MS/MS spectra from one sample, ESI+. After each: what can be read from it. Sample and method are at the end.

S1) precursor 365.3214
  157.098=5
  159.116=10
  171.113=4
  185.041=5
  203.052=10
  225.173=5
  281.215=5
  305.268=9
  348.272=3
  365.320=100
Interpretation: Small ions: 159.116 C12H15+. No confident formula. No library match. Observed at 4.0 min.

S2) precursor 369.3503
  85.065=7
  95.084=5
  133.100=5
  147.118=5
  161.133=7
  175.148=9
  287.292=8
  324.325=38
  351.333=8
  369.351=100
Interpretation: Tentative composition C27H45+. Observed at 4.0 min.

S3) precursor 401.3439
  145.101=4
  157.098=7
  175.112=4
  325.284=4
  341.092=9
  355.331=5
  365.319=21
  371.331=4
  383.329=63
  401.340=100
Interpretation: Small ions: 145.101 C11H13+. No confident formula. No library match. Observed at 4.0 min.

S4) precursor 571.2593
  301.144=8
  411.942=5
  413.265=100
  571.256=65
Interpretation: Formula candidates: C28H45O8P2+ 0.13. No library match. Observed at 4.1 min.

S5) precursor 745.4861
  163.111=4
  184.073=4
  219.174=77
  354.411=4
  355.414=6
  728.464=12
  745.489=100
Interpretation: Tentatively CC(C)(C)c1cc(Cn2c(=O)n(Cc3cc(C(C)(C)C)c(O)c(C(C)(C)C)c3)c(=O)n(Cc3cc(C(C)(C)C)c(O)c(C(C)(C)C)c3)c2=O)ccc1O (C44H61N3O6, [M+NH4]+). Class: Benzene and substituted derivatives. Confidence 0.65. Observed at 4.3 min.
Peak formulas, by exact mass: 163.111 C11H15O+; 219.174 C15H23O+; 728.464 C44H62N3O6+; 745.489 C44H65N4O6+ (precursor)
Ranked candidates for C44H61N3O6 [M+NH4]+: CC(C)(C)c1cc(Cn2c(=O)n(Cc3cc(C(C)(C)C)c(O)c(C(C)(C)C)c3)c(=O)n(Cc3cc(C(C)(C)C)c(O)c(C(C)(C)C)c3)c2=O)ccc1O, p=0.65; not listed, p=0.35

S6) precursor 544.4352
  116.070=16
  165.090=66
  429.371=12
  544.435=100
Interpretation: C34H58NO4+; most likely C34H57NO4 as [M+H]+. No structure assigned. Class: Prenol lipids. Confidence 0.88. Observed at 4.3 min.
Peak formulas, by exact mass: 116.070 C5H10NO2+; 165.090 C10H13O2+; 429.371 C29H49O2+; 544.435 C34H58NO4+ (precursor)

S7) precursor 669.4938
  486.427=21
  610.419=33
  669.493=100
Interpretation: A weak lead: SM 30:1;O2, C35H71N2O6P, [M+Na]+. Confidence 0.54. Observed at 4.4 min.
Peak formulas, by exact mass: 610.419 C32H62NNaO6P+; 669.493 C35H71N2NaO6P+ (precursor)

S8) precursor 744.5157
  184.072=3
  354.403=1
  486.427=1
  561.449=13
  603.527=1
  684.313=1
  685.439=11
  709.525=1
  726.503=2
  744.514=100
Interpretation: A weak lead: PC 30:0;O, C38H76NO9P, [M+Na]+. Another ion of the same compound would help confirm this. Confidence 0.67. Observed at 4.4 min.
Peak formulas, by exact mass: 486.427 C30H57NNaO2+; 685.439 C35H67NaO9P+; 726.503 C38H74NNaO8P+; 744.514 C38H76NNaO9P+ (precursor)

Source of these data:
Source: Homo sapiens
Method: QTOF positive mode
Treatment: oleic acid
Strain: Huh7 Lok cell line
Medium: delipidated serum DMEM
Dose: 200 uM
Genotype: GCKR wild type overexpression
Material: cells
Time: 24 h
Project: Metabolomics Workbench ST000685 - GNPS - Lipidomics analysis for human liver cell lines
